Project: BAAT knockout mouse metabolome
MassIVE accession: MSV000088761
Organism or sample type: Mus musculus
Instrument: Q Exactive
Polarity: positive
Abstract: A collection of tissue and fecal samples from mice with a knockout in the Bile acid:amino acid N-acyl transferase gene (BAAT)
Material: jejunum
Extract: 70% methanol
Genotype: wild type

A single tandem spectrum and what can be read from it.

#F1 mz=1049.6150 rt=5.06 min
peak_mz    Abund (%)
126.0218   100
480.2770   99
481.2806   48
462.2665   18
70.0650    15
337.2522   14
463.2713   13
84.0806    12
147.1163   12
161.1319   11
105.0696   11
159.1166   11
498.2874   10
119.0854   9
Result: Tentatively CC(CCC(=O)NCCS(C)(=O)=O)C1CCC2C3C(O)CC4CC(O)CCC4(C)C3CC(O)C12C or a related isomer (C27H47NO6S, [2M+Na]+). Likely class: Steroids and steroid derivatives. This ion alone may not settle the call.
Annotated peaks: 70.0650: C4H8N+ | 84.0806: C5H10N+ | 105.0696: C8H9+ | 119.0854: C9H11+ | 126.0218: C2H8NO3S+ | 147.1163: C11H15+ | 159.1166: C12H15+ | 161.1319: C12H17+
